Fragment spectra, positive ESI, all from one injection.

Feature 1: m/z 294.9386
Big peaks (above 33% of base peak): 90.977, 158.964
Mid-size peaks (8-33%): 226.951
Reads as inorganic or metal-containing ion. Confidence 0.80. Eluted at 0.6 min.

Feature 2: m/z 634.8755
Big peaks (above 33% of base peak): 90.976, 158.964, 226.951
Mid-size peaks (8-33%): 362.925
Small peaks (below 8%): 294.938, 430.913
Reads as inorganic or metal-containing ion. Confidence 0.80. Eluted at 0.6 min.

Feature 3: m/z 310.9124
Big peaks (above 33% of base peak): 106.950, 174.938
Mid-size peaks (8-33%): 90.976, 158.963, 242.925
Reads as inorganic or metal-containing ion. Confidence 0.80. Eluted at 0.6 min.

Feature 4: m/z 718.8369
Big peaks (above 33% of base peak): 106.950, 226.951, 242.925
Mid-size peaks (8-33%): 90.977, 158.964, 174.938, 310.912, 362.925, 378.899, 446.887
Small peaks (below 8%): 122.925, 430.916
Likely salt cluster ion: C10H10O20Na10K+. Confidence 0.83. Eluted at 0.6 min.

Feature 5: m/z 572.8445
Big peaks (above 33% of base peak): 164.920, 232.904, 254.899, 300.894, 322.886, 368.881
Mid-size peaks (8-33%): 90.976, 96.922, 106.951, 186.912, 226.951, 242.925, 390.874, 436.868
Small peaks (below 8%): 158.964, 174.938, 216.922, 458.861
Reads as inorganic or metal-containing ion. Confidence 0.80. Eluted at 0.6 min.

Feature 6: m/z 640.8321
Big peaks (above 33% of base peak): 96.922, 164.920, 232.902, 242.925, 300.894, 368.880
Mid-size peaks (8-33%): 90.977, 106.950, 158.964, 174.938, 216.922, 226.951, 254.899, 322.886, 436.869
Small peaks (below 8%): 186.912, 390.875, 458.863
Reads as inorganic or metal-containing ion. Confidence 0.80. Eluted at 0.6 min.

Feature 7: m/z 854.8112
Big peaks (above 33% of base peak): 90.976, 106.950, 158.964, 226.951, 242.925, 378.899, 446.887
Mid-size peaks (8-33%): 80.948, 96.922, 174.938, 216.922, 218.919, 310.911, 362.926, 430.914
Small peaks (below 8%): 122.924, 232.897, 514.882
Likely salt cluster ion: C12H12O24Na12K+. Confidence 0.93. Eluted at 0.6 min.

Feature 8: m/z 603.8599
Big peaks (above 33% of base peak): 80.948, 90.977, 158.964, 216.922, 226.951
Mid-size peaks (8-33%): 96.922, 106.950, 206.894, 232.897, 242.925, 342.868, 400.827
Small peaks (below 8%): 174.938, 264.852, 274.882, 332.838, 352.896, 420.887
Reads as inorganic or metal-containing ion. Confidence 0.80. Eluted at 0.6 min.

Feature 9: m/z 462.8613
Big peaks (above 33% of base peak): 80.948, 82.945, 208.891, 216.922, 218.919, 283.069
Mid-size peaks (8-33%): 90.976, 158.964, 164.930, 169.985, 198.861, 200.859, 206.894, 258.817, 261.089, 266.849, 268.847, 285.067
Reads as inorganic or metal-containing ion. Confidence 0.80. Eluted at 0.6 min.

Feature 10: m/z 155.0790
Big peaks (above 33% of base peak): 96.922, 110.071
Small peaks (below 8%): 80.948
Tentative composition C5H12N2NaO2+. Much of the strong signal is not assigned to this ion. Eluted at 0.6 min.

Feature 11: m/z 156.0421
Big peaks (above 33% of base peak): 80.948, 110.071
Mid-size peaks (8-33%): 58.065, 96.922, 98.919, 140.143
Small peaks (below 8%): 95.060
Tentative composition C3H11NO4P+. This scan alone may not settle the call. Much of the strong signal is not assigned to this ion. Eluted at 0.6 min.

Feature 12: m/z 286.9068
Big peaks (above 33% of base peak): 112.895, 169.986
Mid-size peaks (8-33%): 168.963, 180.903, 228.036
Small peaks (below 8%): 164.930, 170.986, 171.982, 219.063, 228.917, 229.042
Reads as inorganic or metal-containing ion. Confidence 0.65. Eluted at 0.6 min.

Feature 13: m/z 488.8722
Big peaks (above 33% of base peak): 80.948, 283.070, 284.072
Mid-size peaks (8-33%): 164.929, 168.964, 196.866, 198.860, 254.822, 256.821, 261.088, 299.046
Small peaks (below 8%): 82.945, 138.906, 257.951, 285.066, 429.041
Reads as inorganic or metal-containing ion. This scan alone may not settle the call. Confidence 0.78. Eluted at 0.6 min.

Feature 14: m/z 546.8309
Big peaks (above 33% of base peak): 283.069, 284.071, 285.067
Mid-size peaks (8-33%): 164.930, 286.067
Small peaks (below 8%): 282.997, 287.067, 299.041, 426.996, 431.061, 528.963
Reads as inorganic or metal-containing ion. This scan alone may not settle the call. Confidence 0.78. Eluted at 0.6 min.

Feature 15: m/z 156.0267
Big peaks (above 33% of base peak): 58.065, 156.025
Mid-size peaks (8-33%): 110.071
Tentative composition C4H7NNaO4+. Much of the strong signal is not assigned to this ion. Eluted at 0.6 min.

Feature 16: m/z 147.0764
Big peaks (above 33% of base peak): 84.044 [C4H6NO+ (loss of CH5NO2)], 130.050 [C5H8NO3+ (loss of NH3)]
Mid-size peaks (8-33%): 102.055 [C4H8NO2+ (loss of CH3NO)]
Small peaks (below 8%): 101.071 [C4H9N2O+ (loss of CH2O2)], 147.077 [C5H11N2O3+ precursor]
[M+H]+ of C5H10N2O3, probably Glutamine, NC(=O)CCC(N)C(=O)O. Likely class: Carboxylic acids and derivatives. Confidence 0.88. Eluted at 0.6 min.
Chance of each structure for C5H10N2O3 [M+H]+: Glutamine, NC(=O)CCC(N)C(=O)O: 88%; none of these: 12%

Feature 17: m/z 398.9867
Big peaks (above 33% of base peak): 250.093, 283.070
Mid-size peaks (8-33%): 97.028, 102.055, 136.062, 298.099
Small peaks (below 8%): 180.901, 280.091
No confident match or formula. Eluted at 0.6 min.

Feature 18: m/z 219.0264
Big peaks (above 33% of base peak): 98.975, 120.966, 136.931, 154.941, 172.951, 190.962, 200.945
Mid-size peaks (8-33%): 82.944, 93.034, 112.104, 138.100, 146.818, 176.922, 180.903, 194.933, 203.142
Reads as inorganic or metal-containing ion. Confidence 0.80. Eluted at 0.6 min.

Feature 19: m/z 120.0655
Big peaks (above 33% of base peak): 58.065 [C3H8N+ (loss of CH2O3)], 74.060 [C3H8NO+ (loss of CH2O2)], 102.091
Mid-size peaks (8-33%): 56.050 [C3H6N+ (loss of CH2O2 + H2O)], 84.959, 102.056 [C4H8NO2+ (loss of H2O)]
Small peaks (below 8%): 120.066 [C4H10NO3+ precursor], 120.069
[M+H]+ of C4H9NO3, probably threonine, CC(O)C(N)C(=O)O. Confidence 0.80. Eluted at 0.6 min.
Chance of each structure for C4H9NO3 [M+H]+: threonine, CC(O)C(N)C(=O)O: 80%; none of these: 20%

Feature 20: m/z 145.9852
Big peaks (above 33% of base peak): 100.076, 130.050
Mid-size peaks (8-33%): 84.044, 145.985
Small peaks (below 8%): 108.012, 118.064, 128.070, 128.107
Not annotated. Eluted at 0.6 min.

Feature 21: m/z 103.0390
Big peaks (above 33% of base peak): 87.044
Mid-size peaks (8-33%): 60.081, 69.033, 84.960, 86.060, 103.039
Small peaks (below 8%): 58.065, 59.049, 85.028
C4H7O3+; most likely C4H6O3 as [M+H]+. No structure assigned. Eluted at 0.6 min.

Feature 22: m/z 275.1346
Big peaks (above 33% of base peak): 84.044 [C4H6NO+], 130.050 [C5H8NO3+], 241.081, 257.124 [C10H17N4O4+ (loss of H2O)], 258.108 [C10H16N3O5+ (loss of NH3)]
Mid-size peaks (8-33%): 83.060 [C4H7N2+], 129.066 [C5H9N2O2+], 147.076 [C5H11N2O3+], 223.071, 240.097 [C10H14N3O4+ (loss of H2O + NH3)]
Small peaks (below 8%): 101.071 [C4H9N2O+], 128.081 [C5H10N3O+], 195.077 [C9H11N2O3+ (loss of CH8N2O2)], 212.103 [C9H14N3O3+ (loss of CH5NO2)], 213.086 [C9H13N2O4+ (loss of CH6N2O)], 275.137 [C10H19N4O5+ precursor]
Tentatively H-Gln-Gln-OH, NC(=O)CCC(N)C(=O)NC(CCC(N)=O)C(=O)O or a related isomer (C10H18N4O5, [M+H]+). Confidence 0.50. Eluted at 0.6 min.
Chance of each structure for C10H18N4O5 [M+H]+: H-Gln-Gln-OH, NC(=O)CCC(N)C(=O)NC(CCC(N)=O)C(=O)O: 42%; none of these: 58%

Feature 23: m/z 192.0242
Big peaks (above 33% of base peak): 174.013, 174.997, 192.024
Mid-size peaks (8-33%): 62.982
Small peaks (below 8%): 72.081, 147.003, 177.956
Mass differences fit NH3 to 174.997, H2O to 174.013, CH3NO to 147.003, C5H7NO3 to 62.982. Eluted at 0.6 min.

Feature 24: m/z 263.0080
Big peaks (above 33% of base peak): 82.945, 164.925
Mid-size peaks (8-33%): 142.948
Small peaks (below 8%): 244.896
Reads as inorganic or metal-containing ion. Confidence 0.80. Eluted at 0.6 min.

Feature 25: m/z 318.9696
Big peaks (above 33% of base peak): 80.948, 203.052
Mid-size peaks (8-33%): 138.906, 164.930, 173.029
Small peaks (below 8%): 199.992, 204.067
Reads as inorganic or metal-containing ion. This scan alone may not settle the call. Confidence 0.78. Eluted at 0.6 min.

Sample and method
Species: Mus musculus
MS platform: Q Exactive HF
Run details: material: pancreatic islets
Study: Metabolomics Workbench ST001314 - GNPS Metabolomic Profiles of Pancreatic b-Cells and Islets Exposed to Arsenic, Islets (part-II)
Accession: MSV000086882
